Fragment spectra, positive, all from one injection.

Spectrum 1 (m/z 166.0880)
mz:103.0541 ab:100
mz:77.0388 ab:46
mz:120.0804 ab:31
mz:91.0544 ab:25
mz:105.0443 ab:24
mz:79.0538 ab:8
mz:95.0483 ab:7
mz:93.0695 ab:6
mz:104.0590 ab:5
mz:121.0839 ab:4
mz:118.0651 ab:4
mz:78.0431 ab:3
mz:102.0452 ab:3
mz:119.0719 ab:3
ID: Precursor loses C2H5NO2 to 91.0544. Tentatively Phenylalanine, NC(Cc1ccccc1)C(=O)O (C9H11NO2, [M+H]+). Confidence 0.67. tR 57 s.
Possible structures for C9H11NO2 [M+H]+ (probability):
  Phenylalanine, NC(Cc1ccccc1)C(=O)O (67%)
  none of these (33%)

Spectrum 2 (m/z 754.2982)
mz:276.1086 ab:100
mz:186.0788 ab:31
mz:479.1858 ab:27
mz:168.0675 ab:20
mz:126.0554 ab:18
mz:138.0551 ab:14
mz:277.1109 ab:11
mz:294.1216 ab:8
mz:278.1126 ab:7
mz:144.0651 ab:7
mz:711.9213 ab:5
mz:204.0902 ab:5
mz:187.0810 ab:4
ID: Tentatively CC(=O)NC1C(OC2C(CO)OC(O)C(NC(C)=O)C2OC(C)C(=O)O)OC(CO)C(OC2OC(CO)C(O)C(OC(C)C(=O)O)C2NC(C)=O)C1O or a related isomer (C30H49N3O20, [M+H-H2O]+). Class: Organooxygen compounds. Confidence 0.52. tR 159 s.
Possible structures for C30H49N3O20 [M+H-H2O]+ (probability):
  CC(=O)NC1C(OC2C(CO)OC(O)C(NC(C)=O)C2OC(C)C(=O)O)OC(CO)C(OC2OC(CO)C(O)C(OC(C)C(=O)O)C2NC(C)=O)C1O (23%)
  none of these (77%)

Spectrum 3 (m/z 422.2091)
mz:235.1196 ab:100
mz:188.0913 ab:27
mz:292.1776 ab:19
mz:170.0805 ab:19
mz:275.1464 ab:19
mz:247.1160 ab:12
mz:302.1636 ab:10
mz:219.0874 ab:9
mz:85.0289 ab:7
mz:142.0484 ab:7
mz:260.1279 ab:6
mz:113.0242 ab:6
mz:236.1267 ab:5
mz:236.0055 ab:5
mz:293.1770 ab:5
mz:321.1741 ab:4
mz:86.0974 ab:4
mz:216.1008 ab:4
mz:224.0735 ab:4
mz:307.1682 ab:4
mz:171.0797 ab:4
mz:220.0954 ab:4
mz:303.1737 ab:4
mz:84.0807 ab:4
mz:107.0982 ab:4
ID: Tentatively COc1cc2nc(N(C)CCCNC(=O)C(O)CCC(=O)O)nc(N)c2cc1OC (C19H27N5O6, [M+H]+). Confidence 0.52. tR 208 s.
Possible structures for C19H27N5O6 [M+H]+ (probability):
  COc1cc2nc(N(C)CCCNC(=O)C(O)CCC(=O)O)nc(N)c2cc1OC (52%)
  none of these (48%)

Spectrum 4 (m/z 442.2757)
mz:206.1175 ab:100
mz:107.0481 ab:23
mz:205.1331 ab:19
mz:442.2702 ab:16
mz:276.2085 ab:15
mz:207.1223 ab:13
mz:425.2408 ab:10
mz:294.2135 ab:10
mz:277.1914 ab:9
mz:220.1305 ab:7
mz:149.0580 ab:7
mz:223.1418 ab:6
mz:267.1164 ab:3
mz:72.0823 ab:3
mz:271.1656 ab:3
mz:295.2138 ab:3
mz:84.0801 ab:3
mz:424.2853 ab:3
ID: Likely formula C25H35N3O4 ([M+H]+, ion C25H36N3O4+). Confidence 0.87. tR 208 s.
Possible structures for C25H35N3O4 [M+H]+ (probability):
  NCCCCN(CCCNC(=O)CCc1ccc(O)cc1)C(=O)CCc1ccc(O)cc1 (in silico) (11%)
  O=C(CCc1ccc(O)cc1)NCCCCNCCCNC(=O)CCc1ccc(O)cc1 (in silico) (5%)
  none of these (84%)

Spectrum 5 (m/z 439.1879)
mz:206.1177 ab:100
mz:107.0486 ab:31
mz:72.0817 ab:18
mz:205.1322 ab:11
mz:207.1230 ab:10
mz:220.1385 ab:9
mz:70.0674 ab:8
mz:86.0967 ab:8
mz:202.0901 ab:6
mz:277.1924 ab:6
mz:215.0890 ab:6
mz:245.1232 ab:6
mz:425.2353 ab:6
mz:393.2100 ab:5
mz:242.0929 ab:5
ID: Best ion formula, uncertain: C22H28N2NaO6+. Another ion of the same compound would help confirm this. Confidence 0.73. tR 209 s.

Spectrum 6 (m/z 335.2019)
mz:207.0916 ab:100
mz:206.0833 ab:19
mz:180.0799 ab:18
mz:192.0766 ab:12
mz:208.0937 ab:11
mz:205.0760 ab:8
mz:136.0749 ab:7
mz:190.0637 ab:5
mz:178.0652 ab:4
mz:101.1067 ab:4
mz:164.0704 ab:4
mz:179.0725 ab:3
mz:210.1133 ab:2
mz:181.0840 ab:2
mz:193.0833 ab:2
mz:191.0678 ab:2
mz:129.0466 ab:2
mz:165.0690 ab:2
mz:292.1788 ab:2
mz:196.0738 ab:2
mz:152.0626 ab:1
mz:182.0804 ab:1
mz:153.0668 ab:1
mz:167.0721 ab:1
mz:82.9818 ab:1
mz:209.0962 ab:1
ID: Likely CN1CCN(Cc2ccc(-c3ccccc3-c3nn[nH]n3)cc2)CC1 (C19H22N6, [M+H]+). Confidence 0.74. tR 243 s.
Possible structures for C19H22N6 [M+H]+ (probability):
  CN1CCN(Cc2ccc(-c3ccccc3-c3nn[nH]n3)cc2)CC1 (74%)
  CCCCC(N)=NCc1ccc(-c2ccccc2-c2nn[nH]n2)cc1 (3%)
  none of these (23%)

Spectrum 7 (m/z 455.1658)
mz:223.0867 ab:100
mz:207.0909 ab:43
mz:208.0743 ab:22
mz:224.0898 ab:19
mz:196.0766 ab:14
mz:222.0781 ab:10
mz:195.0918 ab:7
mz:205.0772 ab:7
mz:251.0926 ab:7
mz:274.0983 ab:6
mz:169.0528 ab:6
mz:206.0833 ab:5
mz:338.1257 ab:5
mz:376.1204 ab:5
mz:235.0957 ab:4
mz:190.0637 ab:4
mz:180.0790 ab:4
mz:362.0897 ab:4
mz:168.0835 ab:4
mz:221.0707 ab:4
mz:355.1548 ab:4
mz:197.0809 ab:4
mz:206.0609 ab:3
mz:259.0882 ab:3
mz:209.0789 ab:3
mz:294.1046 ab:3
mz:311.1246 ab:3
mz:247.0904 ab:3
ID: Best ion formula, uncertain: C22H24ClN6O3+. Confidence 0.64. tR 250 s.

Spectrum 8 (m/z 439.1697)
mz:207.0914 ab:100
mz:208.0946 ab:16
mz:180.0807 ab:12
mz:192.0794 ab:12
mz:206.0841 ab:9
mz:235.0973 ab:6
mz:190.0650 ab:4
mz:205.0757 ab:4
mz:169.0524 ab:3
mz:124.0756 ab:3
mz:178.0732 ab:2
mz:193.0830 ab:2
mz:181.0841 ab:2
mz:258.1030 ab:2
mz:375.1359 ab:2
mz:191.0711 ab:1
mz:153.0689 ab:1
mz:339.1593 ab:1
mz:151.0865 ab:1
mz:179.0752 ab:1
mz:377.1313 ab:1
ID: Tentatively CC(O)CCc1nc(Cl)c(CO)n1Cc1ccc(-c2ccccc2-c2nn[nH]n2)cc1 or a related isomer (C22H23ClN6O2, [M+H]+). Confidence 0.52. tR 255 s.
Possible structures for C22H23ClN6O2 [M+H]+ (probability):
  CC(O)CCc1nc(Cl)c(CO)n1Cc1ccc(-c2ccccc2-c2nn[nH]n2)cc1 (29%)
  CCCC(O)c1nc(Cl)c(CO)n1Cc1ccc(-c2ccccc2-c2nn[nH]n2)cc1 (6%)
  none of these (65%)

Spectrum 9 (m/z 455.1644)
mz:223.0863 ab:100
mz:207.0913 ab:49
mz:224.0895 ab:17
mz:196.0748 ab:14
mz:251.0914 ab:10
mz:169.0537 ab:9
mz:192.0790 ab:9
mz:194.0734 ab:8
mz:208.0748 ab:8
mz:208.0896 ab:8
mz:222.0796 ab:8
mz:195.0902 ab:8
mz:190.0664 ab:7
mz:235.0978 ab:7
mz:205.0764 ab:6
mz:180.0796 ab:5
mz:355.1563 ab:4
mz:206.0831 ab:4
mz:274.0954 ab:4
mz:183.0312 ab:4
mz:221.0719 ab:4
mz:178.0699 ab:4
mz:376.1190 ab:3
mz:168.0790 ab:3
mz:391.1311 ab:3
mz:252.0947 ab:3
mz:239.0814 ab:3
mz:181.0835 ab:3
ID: Best ion formula, uncertain: C22H24ClN6O3+. Confidence 0.64. tR 256 s.

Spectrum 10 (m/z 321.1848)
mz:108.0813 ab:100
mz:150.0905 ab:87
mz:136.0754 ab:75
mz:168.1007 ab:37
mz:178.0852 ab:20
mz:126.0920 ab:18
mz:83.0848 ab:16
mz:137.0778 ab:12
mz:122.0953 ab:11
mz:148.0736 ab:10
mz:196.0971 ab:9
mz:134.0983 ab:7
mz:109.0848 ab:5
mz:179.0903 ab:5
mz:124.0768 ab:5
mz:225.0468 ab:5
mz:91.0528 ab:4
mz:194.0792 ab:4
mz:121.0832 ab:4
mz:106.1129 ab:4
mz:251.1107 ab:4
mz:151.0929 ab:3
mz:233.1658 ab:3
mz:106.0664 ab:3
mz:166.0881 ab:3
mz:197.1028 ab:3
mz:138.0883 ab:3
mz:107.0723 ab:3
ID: Best ion formula, uncertain: C17H25N2O4+. This scan alone may not settle the call. Confidence 0.75. tR 257 s.

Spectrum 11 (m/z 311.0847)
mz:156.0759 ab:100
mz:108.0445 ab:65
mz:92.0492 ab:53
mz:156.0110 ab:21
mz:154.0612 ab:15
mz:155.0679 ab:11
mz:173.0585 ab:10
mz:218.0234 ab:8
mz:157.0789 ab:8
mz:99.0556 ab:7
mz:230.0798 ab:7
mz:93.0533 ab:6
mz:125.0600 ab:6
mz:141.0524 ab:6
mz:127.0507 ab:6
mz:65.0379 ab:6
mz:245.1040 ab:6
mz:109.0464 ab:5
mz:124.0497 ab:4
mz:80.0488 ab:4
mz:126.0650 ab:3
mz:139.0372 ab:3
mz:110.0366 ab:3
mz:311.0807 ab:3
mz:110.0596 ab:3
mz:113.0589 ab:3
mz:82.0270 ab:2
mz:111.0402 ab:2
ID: Tentatively Sulfadimethoxine, COc1cc(NS(=O)(=O)c2ccc(N)cc2)nc(OC)n1 (C12H14N4O4S, [M+H]+). This scan alone may not settle the call. Confidence 0.61. tR 260 s.
Possible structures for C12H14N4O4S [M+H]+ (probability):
  Sulfadimethoxine, COc1cc(NS(=O)(=O)c2ccc(N)cc2)nc(OC)n1 (61%)
  Sulfadoxine, COc1ncnc(NS(=O)(=O)c2ccc(N)cc2)c1OC (6%)
  sulphamoprine, COc1cc(OC)nc(NS(=O)(=O)c2ccc(N)cc2)n1 (5%)
  none of these (28%)

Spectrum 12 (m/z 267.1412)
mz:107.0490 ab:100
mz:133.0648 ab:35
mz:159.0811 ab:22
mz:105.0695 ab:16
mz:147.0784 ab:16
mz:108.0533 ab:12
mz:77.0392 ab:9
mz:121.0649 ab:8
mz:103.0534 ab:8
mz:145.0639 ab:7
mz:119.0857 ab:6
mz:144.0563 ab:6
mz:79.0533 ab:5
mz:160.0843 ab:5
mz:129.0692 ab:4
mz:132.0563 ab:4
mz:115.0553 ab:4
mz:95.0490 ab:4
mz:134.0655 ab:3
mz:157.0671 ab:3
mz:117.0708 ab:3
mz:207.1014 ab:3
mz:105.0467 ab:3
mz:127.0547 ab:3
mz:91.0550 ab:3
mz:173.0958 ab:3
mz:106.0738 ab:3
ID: Best ion formula, uncertain: C18H19O2+. Confidence 0.80. tR 261 s.
Possible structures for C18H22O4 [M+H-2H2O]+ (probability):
  Enterodiol, OCC(Cc1cccc(O)c1)C(CO)Cc1cccc(O)c1 (20%)
  none of these (80%)

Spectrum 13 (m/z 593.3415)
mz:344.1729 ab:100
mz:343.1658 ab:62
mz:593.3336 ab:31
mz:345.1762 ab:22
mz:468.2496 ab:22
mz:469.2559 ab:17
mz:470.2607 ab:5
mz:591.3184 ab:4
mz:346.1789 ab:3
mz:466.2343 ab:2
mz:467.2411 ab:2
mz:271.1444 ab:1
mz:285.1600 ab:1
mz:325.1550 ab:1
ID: Likely formula C33H44N4O6 ([M+H]+, ion C33H45N4O6+). Confidence 0.88. tR 264 s.
Possible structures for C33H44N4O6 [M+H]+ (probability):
  CCC1=C(C)C(=O)NC1CC1=NC(=Cc2[nH]c(CC3NC(=O)C(CC)C3C)c(C)c2CCC(=O)O)C(CCC(=O)O)=C1C (in silico) (12%)
  CCC=C(C)C(Cc1[nH]c(C=C2N=C(CC3NC(=O)C(C)=C3CC)C(C)=C2CCC(=O)O)c(CCC(=O)O)c1C)NC=O (4%)
  none of these (84%)

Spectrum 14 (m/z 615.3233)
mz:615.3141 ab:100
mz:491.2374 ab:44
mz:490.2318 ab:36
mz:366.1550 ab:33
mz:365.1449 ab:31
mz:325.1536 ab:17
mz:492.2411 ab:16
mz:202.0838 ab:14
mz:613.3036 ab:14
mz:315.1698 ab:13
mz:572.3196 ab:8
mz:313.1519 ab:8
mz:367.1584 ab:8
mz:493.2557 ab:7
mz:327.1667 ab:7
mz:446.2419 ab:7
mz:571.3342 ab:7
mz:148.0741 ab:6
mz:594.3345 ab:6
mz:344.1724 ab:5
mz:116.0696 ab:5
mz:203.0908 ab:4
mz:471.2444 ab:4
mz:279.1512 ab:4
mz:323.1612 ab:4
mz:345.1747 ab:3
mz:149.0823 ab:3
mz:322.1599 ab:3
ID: Precursor loses HNCO to 572.3196, CO2 to 571.3342. Tentatively Urobilinogen, CCC1=C(C)C(Cc2[nH]c(Cc3[nH]c(CC4NC(=O)C(C)=C4CC)c(C)c3CCC(=O)O)c(CCC(=O)O)c2C)NC1=O (C33H44N4O6, [M+Na]+). Confidence 0.60. tR 264 s.
Possible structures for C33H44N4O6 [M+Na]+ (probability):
  Urobilinogen, CCC1=C(C)C(Cc2[nH]c(Cc3[nH]c(CC4NC(=O)C(C)=C4CC)c(C)c3CCC(=O)O)c(CCC(=O)O)c2C)NC1=O (60%)
  CCC1=C(C)C(Cc2[nH]c(Cc3[nH]c(CC4NC(=O)C(CC)=C4C)c(C)c3CCC(=O)O)c(CCC(=O)O)c2C)NC1=O (5%)
  none of these (35%)

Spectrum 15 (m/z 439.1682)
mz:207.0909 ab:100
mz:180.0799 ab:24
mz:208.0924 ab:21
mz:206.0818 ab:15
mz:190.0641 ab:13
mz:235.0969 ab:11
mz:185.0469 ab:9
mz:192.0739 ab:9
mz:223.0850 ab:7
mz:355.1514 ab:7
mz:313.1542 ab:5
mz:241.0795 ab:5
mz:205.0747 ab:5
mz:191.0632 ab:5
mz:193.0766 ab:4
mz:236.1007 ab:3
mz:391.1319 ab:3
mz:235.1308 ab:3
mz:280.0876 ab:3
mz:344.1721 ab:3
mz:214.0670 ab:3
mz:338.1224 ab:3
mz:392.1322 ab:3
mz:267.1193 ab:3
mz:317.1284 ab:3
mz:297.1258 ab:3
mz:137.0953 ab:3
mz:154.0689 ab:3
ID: Tentatively CCCCc1nc(Cl)c(C(O)O)n1Cc1ccc(-c2ccccc2-c2nn[nH]n2)cc1 or a related isomer (C22H23ClN6O2, [M+H]+). Confidence 0.51. tR 269 s.
Possible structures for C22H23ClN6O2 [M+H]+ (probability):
  CCCCc1nc(Cl)c(C(O)O)n1Cc1ccc(-c2ccccc2-c2nn[nH]n2)cc1 (23%)
  CCCC(O)c1nc(Cl)c(CO)n1Cc1ccc(-c2ccccc2-c2nn[nH]n2)cc1 (4%)
  CC(O)CCc1nc(Cl)c(CO)n1Cc1ccc(-c2ccccc2-c2nn[nH]n2)cc1 (4%)
  none of these (69%)

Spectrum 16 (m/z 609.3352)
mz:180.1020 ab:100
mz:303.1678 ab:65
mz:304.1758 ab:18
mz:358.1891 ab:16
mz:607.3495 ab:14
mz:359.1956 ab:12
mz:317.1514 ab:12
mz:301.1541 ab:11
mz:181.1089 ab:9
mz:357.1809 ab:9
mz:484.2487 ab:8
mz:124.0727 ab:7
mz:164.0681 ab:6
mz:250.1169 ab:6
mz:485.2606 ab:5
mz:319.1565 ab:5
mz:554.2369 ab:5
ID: Likely formula C33H44N4O7 ([M+H]+, ion C33H45N4O7+). Confidence 0.84. tR 281 s.
Possible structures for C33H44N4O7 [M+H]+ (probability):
  CCC1=C(C)C(Cc2[nH]c(Cc3[nH]c(CC4NC(=O)C(C)=C4CCO)c(C)c3CCC(=O)O)c(CCC(=O)O)c2C)NC1=O (30%)
  CC=C1C(=O)NC(Cc2[nH]c(Cc3[nH]c(=CC4NC(=O)C(C)C4CC)c(=CO)c3CCC(=O)O)c(CCC(=O)O)c2C)C1C (4%)
  CCC1C(=O)NC(Cc2[nH]c(Cc3[nH]c(C=C4NC(=O)C(C)C4CC)c(C)c3CCC(=O)O)c(CCC(=O)O)c2C)C1=CO (4%)
  none of these (62%)

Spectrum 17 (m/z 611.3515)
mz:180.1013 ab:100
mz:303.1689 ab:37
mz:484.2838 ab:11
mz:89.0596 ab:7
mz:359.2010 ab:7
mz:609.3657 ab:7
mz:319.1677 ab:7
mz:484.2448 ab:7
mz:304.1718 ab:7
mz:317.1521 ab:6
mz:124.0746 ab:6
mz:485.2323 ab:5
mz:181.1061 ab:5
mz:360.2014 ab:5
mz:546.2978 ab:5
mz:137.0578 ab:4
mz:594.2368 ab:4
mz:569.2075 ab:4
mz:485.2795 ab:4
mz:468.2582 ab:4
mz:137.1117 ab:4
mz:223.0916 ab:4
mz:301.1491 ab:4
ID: Likely formula C33H46N4O7 ([M+H]+, ion C33H47N4O7+). Class: Tetrapyrroles and derivatives. Confidence 0.80. tR 285 s.

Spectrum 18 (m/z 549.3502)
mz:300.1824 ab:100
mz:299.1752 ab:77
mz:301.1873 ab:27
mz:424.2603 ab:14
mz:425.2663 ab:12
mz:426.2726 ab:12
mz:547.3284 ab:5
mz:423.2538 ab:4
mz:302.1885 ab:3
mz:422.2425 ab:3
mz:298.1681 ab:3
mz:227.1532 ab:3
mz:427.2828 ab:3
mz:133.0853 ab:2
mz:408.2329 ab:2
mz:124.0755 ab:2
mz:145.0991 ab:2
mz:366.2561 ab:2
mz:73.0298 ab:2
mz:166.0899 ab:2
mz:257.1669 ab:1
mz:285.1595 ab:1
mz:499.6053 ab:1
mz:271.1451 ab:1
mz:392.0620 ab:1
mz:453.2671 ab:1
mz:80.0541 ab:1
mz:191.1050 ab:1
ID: Best ion formula, uncertain: C32H45N4O4+. This scan alone may not settle the call. Confidence 0.69. tR 288 s.

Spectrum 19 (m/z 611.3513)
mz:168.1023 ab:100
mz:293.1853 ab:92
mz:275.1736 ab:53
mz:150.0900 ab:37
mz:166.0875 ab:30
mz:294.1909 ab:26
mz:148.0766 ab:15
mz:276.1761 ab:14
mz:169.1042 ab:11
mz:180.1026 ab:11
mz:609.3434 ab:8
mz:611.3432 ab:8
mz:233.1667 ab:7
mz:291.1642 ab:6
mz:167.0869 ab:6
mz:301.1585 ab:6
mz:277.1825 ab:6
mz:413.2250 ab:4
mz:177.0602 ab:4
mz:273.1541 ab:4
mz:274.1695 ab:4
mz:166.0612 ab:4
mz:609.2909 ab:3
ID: Likely formula C33H46N4O7 ([M+H]+, ion C33H47N4O7+). Class: Tetrapyrroles and derivatives. Confidence 0.82. tR 303 s.

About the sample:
Organism: Homo sapiens
MS platform: maXis
Preparation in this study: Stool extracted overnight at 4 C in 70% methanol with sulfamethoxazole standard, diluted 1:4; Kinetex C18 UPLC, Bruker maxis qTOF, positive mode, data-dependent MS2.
Clinical group: Crohn's disease
Material: feces
Project: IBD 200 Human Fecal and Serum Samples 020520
